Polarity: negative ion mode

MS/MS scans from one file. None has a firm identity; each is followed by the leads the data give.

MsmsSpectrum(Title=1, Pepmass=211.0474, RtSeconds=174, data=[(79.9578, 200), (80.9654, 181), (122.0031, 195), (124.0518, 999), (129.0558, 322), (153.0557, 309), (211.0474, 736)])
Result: Formula: undetermined. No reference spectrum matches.

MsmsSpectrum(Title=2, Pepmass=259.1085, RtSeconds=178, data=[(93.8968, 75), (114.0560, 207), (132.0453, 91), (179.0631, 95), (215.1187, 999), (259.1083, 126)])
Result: Ion C14H15N2O3-, likely [M-H]- of C14H16N2O3; structure open. Confidence 0.77.
Fragment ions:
259.1083 = C14H15N2O3- precursor
215.1187 = C13H15N2O- (loss of CO2)
132.0453 = C8H6NO- (loss of C6H9NO2)
114.0560 = C5H8NO2- (loss of C9H7NO)

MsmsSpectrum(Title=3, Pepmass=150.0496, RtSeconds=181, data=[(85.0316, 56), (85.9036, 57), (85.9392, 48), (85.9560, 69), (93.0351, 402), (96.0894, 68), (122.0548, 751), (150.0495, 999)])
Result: Precursor loses CO to 122.0548. Formula: undetermined. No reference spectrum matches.

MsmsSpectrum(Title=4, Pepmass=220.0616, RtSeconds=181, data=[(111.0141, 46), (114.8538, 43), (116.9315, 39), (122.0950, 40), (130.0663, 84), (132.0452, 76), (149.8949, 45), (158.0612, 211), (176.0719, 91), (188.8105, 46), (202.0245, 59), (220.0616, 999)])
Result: Ion C11H10NO4-, likely [M-H]- of C11H11NO4; structure open. Confidence 0.78.
Fragment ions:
220.0616 = C11H10NO4- precursor
176.0719 = C10H10NO2- (loss of CO2)
158.0612 = C10H8NO- (loss of CH2O3)
132.0452 = C8H6NO- (loss of C3H4O3)
130.0663 = C9H8N- (loss of C2H2O4)

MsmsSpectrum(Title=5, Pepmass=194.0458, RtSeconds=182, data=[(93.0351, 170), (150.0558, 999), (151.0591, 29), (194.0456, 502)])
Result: [M-H]- of C9H9NO4; best candidate, uncertain: Salicyluric acid, O=C(O)CNC(=O)c1ccccc1O. Class: Carboxylic acids and derivatives. Confidence 0.55.
Fragment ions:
194.0456 = C9H8NO4- precursor
150.0558 = C8H8NO2- (loss of CO2)
93.0351 = C6H5O- (loss of C3H3NO3)
Chance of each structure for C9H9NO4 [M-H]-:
Salicyluric acid, O=C(O)CNC(=O)c1ccccc1O: 0.55
4-Hydroxyhippuric acid, O=C(O)CNC(=O)c1ccc(O)cc1: 0.05
something else: 0.40

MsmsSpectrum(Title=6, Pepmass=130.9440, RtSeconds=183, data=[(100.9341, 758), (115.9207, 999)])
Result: Reads as inorganic or metal-containing ion. Confidence 0.80.

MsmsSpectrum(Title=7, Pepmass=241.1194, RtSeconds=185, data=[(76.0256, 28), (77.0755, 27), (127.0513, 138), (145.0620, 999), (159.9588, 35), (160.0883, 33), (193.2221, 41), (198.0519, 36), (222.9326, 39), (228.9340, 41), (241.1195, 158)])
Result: Ion formula probably C11H17N2O4-. Class: Carboxylic acids and derivatives. Confidence 0.72.
Fragment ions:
241.1195 = C11H17N2O4- precursor
145.0620 = C5H9N2O3- (loss of C6H8O)
127.0513 = C5H7N2O2- (loss of C6H10O2)
Chance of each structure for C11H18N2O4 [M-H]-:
5-amino-2-(hex-2-enoylamino)-5-oxopentanoic acid, CCCC=CC(=O)NC(CCC(N)=O)C(=O)O (in silico): 0.13
something else: 0.87

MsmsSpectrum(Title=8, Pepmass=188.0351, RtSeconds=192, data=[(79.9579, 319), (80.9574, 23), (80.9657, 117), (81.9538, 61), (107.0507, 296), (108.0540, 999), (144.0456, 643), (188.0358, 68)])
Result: Ion C10H6NO3-, likely [M-H]- of C10H7NO3; structure open.

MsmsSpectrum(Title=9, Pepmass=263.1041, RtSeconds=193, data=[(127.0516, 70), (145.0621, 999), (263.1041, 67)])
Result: [M-H]- of C13H16N2O4, probably Phenylacetylglutamine, NC(=O)CCC(NC(=O)Cc1ccccc1)C(=O)O. Class: Carboxylic acids and derivatives. Confidence 0.82.
Fragment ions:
263.1041 = C13H15N2O4- precursor
145.0621 = C5H9N2O3- (*NC(CCC(N)=O)C(=O)O)
127.0516 = C5H7N2O2- (loss of C8H8O2)
Chance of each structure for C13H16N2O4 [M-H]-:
Phenylacetylglutamine, NC(=O)CCC(NC(=O)Cc1ccccc1)C(=O)O: 0.82
something else: 0.18

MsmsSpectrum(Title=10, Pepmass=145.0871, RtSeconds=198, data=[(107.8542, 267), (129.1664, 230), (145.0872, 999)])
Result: Composition C7H13O3-; not identified further.

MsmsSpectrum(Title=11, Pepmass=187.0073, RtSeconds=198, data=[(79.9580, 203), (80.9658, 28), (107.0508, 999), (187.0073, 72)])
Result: [M-H]- of C7H8O4S, probably p-Cresol sulfate, Cc1ccc(OS(=O)(=O)O)cc1. Class: Organic sulfuric acids and derivatives. Confidence 0.74.
Fragment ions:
187.0073 = C7H7O4S- precursor
107.0508 = C7H7O- (*Oc1ccc(C)cc1)
Chance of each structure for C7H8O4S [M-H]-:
p-Cresol sulfate, Cc1ccc(OS(=O)(=O)O)cc1: 0.74
o-cresol sulfate, Cc1ccccc1OS(=O)(=O)O: 0.05
something else: 0.21

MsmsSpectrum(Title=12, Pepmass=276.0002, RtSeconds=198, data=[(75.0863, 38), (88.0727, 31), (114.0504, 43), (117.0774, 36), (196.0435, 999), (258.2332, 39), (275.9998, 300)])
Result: Ion formula probably C9H10NO5S2-. Confidence 0.51.
Fragment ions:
275.9998 = C9H10NO5S2- precursor
196.0435 = C9H10NO2S- (loss of SO3)

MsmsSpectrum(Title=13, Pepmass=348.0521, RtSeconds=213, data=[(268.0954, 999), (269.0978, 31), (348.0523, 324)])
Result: Ion C12H10N7O4S-, likely [M-H]- of C12H11N7O4S; structure open. Confidence 0.82.
Fragment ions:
348.0523 = C12H10N7O4S- precursor
268.0954 = C12H10N7O- (loss of SO3)
Chance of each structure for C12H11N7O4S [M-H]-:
Hydroxytriamterene sulfate, Nc1nc(N)c2nc(-c3ccc(OS(=O)(=O)O)cc3)c(N)nc2n1: 0.46
Nc1nc(N)c2nc(-c3cccc(OS(=O)(=O)O)c3)c(N)nc2n1 (in silico): 0.06
something else: 0.48

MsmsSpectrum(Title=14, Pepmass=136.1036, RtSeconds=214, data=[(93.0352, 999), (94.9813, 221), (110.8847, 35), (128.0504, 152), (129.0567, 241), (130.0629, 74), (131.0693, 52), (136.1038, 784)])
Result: Formula: undetermined. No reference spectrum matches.

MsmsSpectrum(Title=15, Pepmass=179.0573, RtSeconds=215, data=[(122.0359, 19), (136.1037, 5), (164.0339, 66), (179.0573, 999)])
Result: Tentatively Theophylline, Cn1c(=O)c2[nH]cnc2n(C)c1=O or a related isomer (C7H8N4O2, [M-H]-). Confidence 0.52.
Fragment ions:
179.0573 = C7H7N4O2- precursor
164.0339 = C6H4N4O2-•
122.0359 = C5H4N3O- (loss of C2H3NO)
Chance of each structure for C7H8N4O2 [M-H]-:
Theophylline, Cn1c(=O)c2[nH]cnc2n(C)c1=O: 0.48
Paraxanthine, Cn1c(O)nc2ncn(C)c2c1=O: 0.08
1,9-dimethyl-7H-purine-6,8-dione, Cn1cnc2c([nH]c(=O)n2C)c1=O: 0.08
something else: 0.36

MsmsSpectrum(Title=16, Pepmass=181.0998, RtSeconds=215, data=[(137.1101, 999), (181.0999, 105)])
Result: Ion formula probably C7H18O3P-. Confidence 0.62.

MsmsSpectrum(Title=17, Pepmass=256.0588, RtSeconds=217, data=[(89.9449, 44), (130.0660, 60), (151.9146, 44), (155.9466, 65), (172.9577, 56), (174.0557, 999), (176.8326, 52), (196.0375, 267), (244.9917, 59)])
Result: Precursor loses C2H4O2 to 196.0375. Formula: undetermined. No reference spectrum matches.

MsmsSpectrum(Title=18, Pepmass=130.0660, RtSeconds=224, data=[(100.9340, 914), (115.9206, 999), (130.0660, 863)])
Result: Composition C9H8N-; not identified further. Some main peaks are unassigned, so the spectrum may be mixed.

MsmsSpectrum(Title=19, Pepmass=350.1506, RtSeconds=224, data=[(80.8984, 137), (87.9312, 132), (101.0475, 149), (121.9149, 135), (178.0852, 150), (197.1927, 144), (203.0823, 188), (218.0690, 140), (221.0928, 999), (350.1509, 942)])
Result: [M-H]- of C20H21N3O3; probably H-phe-trp-oh, NC(Cc1ccccc1)C(=O)NC(Cc1c[nH]c2ccccc12)C(=O)O or a near isomer. Confidence 0.77.
Fragment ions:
350.1509 = C20H20N3O3- precursor
221.0928 = C11H13N2O3- (loss of C9H7N)
218.0690 = C11H10N2O3-•
203.0823 = C11H11N2O2- (loss of C9H9NO)
Chance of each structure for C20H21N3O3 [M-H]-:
H-phe-trp-oh, NC(Cc1ccccc1)C(=O)NC(Cc1c[nH]c2ccccc12)C(=O)O: 0.77
something else: 0.23

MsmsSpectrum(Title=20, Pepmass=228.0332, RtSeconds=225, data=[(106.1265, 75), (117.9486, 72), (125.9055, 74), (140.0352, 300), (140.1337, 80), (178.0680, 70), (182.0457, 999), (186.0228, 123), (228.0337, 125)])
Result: Precursor loses C2H2O to 186.0228. Ranked ion formulas (unconfirmed): C9H10NO4S- 0.90. If right, neutral C9H11NO4S, [M-H]-. Under C9H10NO4S-: assigned ions: 186.0228 C7H8NO3S-, 182.0457 C8H8NO4-, 140.0352 C6H6NO3-. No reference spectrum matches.

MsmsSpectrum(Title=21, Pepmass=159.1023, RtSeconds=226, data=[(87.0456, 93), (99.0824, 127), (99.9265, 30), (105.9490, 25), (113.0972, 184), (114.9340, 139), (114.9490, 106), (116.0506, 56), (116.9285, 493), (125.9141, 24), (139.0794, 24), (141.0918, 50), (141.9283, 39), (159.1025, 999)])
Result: Composition C8H15O3-; not identified further.

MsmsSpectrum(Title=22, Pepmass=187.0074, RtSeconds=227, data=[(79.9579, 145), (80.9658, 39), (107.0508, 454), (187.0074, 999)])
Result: [M-H]- of C7H8O4S, probably p-Cresol sulfate, Cc1ccc(OS(=O)(=O)O)cc1. Class: Organic sulfuric acids and derivatives. Confidence 0.74.
Fragment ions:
187.0074 = C7H7O4S- precursor
107.0508 = C7H7O- (*Oc1ccc(C)cc1)
80.9658 = HO3S- (loss of C7H6O)
Chance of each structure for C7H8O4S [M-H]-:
p-Cresol sulfate, Cc1ccc(OS(=O)(=O)O)cc1: 0.74
o-cresol sulfate, Cc1ccccc1OS(=O)(=O)O: 0.05
something else: 0.21

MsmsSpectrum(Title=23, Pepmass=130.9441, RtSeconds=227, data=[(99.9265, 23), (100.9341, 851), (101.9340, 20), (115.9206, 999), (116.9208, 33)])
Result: Reads as inorganic or metal-containing ion. Confidence 0.80.

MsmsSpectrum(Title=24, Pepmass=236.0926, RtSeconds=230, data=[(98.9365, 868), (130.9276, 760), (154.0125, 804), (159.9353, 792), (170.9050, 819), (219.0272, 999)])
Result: Ion C12H14NO4-, likely [M-H]- of C12H15NO4; structure open. Some main peaks are unassigned, so the spectrum may be mixed.

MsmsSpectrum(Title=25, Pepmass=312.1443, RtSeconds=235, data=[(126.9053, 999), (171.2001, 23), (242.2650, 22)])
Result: Ion formula probably C18H19N2O3-. The selected precursor is its M+1 isotope peak.
